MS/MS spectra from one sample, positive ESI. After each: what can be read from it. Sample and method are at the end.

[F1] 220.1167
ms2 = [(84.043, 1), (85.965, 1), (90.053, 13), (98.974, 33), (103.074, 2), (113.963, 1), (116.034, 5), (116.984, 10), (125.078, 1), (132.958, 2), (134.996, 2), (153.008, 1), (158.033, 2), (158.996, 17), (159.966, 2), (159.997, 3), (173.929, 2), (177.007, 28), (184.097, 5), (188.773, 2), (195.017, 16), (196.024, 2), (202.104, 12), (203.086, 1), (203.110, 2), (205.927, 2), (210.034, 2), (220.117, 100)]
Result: The ion is C9H18NO5+. tR 155 s.

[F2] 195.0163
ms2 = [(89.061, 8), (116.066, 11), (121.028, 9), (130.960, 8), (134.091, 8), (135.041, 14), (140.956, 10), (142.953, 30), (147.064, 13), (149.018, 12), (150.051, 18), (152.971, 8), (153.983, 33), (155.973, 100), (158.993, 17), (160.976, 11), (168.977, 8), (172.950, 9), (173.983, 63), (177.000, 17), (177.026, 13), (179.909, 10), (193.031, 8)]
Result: Reads as inorganic or metal-containing ion. This scan alone may not settle the call. (p = 0.78). tR 152 s.

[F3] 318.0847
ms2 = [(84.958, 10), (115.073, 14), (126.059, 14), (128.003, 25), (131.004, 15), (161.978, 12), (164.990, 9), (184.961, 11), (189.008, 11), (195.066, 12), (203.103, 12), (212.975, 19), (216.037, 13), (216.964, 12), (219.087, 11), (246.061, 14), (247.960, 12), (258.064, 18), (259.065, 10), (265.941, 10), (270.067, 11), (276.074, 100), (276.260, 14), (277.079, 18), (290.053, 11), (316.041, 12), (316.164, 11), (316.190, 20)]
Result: Losses from the precursor: C2H4 to 290.053, C2H2O to 276.074, C2H4O2 to 258.064. No confident formula. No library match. tR 154 s.

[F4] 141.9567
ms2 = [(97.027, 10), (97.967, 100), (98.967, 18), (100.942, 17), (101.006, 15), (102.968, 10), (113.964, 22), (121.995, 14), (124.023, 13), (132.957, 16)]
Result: Reads as inorganic or metal-containing ion. (p = 0.80). tR 161 s.

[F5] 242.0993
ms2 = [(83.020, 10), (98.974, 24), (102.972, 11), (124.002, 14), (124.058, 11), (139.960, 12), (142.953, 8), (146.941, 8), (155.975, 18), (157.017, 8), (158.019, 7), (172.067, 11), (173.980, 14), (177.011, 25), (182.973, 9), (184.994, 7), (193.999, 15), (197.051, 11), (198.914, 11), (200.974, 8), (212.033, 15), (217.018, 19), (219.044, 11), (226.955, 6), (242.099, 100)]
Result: The ion is C9H17NNaO5+. This ion alone may not settle the call. Some main peaks are unassigned, so the spectrum may be mixed. tR 156 s.

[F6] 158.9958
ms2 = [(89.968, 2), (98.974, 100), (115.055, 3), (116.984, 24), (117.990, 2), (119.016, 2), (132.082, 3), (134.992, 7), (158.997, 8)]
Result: Reads as inorganic or metal-containing ion. (p = 0.80). tR 156 s.

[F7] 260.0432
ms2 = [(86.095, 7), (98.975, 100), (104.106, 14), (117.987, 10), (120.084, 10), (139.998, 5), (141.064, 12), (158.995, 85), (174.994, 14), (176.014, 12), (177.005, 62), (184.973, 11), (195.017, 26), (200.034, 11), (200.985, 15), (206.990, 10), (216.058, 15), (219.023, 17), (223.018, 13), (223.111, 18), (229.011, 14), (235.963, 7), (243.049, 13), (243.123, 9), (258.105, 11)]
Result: Reads as calcium adduct ion (CaC8H14NO6+). This scan alone may not settle the call. (p = 0.93). tR 153 s.

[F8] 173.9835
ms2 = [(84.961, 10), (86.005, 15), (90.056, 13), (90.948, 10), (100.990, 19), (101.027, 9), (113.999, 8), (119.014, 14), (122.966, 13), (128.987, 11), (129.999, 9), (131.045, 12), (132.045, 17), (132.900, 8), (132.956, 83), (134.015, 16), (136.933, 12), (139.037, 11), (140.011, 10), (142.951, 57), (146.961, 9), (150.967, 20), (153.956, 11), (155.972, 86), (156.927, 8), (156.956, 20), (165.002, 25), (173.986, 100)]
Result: Best ion formula, uncertain: C5H4NO4S+. This scan alone may not settle the call. Some main peaks are unassigned, so the spectrum may be mixed. tR 152 s.

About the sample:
Sample origin: Mus musculus
Instrument: Bruker impact HD (Q-TOF)
Study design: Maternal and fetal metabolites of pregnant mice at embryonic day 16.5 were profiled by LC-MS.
Time: embryonic day 16.5
Project: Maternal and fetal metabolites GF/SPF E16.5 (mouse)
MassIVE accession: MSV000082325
